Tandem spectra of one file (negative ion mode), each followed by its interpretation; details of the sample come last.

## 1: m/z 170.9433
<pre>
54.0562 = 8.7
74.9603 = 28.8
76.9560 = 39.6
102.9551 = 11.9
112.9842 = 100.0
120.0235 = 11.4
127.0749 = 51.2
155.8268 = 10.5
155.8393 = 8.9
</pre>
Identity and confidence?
Reads as inorganic or metal-containing ion. Confidence 0.80. The spectrum may be mixed. tR 33.1 min. CE 21.5.

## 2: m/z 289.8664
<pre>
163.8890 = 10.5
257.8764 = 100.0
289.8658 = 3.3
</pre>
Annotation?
Reads as inorganic or metal-containing ion. This scan alone may not settle the call. Confidence 0.78. tR 33.1 min. CE 21.5.

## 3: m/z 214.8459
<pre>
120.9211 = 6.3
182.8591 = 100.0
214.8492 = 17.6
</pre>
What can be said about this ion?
Reads as inorganic or metal-containing ion. This scan alone may not settle the call. Confidence 0.78. The spectrum may be mixed. tR 33.1 min. CE 21.5.

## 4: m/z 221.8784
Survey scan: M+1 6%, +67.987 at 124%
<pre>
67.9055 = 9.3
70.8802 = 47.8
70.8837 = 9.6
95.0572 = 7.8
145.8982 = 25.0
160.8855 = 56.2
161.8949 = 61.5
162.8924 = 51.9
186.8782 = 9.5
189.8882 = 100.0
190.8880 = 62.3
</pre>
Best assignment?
Reads as inorganic or metal-containing ion. Confidence 0.80. tR 33.1 min. CE 21.5.

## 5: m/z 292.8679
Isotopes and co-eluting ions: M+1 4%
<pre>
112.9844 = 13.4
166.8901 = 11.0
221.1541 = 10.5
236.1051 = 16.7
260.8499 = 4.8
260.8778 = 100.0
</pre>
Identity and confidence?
Reads as inorganic or metal-containing ion. Confidence 0.80. tR 33.1 min. CE 21.5.

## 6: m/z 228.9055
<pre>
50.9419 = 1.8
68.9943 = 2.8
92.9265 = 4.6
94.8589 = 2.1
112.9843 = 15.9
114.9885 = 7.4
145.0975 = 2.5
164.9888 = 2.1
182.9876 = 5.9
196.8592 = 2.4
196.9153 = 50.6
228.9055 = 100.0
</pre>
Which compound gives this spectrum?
Reads as inorganic or metal-containing ion. Confidence 0.80. tR 33.1 min. CE 21.5.

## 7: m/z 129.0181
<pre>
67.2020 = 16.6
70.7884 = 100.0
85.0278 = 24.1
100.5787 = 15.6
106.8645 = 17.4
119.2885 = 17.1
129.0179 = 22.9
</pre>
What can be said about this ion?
Reads as inorganic or metal-containing ion. This scan alone may not settle the call. Confidence 0.78. The spectrum may be mixed. tR 33.1 min. CE 21.5.

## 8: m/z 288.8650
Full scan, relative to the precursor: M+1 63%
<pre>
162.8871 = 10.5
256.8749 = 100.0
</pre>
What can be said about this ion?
Reads as inorganic or metal-containing ion. This scan alone may not settle the call. Confidence 0.78. tR 33.1 min. CE 21.5.

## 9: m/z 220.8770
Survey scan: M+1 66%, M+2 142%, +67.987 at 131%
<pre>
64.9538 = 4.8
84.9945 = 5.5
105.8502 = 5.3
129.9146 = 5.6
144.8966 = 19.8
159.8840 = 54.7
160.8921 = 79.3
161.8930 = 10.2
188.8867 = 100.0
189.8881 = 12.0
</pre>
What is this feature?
Reads as inorganic or metal-containing ion. Confidence 0.80. tR 33.1 min. CE 21.5.

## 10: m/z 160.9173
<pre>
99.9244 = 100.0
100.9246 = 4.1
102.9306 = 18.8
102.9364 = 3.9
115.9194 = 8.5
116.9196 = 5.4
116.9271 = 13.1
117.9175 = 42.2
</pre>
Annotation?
Reads as inorganic or metal-containing ion. Confidence 0.80. The spectrum may be mixed. tR 33.1 min. CE 21.5.

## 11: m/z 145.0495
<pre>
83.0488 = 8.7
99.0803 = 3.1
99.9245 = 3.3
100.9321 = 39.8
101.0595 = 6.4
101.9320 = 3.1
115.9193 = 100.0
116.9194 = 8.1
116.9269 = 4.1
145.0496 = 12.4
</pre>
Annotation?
Reads as inorganic or metal-containing ion. Confidence 0.80. The spectrum may be mixed. tR 33.1 min. CE 21.5.

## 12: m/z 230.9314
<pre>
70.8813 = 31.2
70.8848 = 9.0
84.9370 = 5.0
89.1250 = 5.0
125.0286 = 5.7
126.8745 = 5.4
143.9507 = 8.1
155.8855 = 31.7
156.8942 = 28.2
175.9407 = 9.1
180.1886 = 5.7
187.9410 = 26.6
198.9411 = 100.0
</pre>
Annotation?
Reads as inorganic or metal-containing ion. Confidence 0.80. tR 33.1 min. CE 21.5.

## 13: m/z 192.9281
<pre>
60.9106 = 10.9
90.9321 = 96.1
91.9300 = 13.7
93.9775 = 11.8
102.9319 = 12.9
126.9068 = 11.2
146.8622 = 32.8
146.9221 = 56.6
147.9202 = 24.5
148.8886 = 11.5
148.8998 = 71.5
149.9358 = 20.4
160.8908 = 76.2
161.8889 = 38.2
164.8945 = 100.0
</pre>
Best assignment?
Reads as inorganic or metal-containing ion. Confidence 0.80. The spectrum may be mixed. tR 33.0 min. CE 21.5.

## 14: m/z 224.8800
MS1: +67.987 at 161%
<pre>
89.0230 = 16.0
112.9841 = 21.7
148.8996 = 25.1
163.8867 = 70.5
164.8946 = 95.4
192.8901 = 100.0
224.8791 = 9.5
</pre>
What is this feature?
Reads as inorganic or metal-containing ion. Confidence 0.80. tR 33.1 min. CE 21.5.

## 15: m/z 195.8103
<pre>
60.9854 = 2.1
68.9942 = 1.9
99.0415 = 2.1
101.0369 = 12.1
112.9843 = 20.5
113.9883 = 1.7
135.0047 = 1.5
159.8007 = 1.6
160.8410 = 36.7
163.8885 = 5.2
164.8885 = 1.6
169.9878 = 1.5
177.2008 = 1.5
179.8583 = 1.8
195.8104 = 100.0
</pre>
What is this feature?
Reads as inorganic or metal-containing ion. Confidence 0.80. tR 33.0 min. CE 21.5.

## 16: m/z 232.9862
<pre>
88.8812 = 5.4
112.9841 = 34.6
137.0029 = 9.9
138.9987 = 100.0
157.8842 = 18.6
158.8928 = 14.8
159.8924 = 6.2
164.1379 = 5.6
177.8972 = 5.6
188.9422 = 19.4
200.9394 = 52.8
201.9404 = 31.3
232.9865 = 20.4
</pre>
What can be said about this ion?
Reads as inorganic or metal-containing ion. Confidence 0.80. The spectrum may be mixed. tR 33.1 min. CE 21.5.

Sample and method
Species: Solanum lycopersicum
Instrument: Thermo Q Exactive Plus Orbitrap
Preparation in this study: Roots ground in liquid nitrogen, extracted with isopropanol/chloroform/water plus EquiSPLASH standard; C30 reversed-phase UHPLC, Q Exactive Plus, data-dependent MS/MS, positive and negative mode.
Sample metadata: strain: Moneymaker; extract: isopropanol/chloroform/methanol lipid extraction; treatment: hypoxia (48 h waterlogging); method: C30 reversed phase, negative mode; material: roots
Title: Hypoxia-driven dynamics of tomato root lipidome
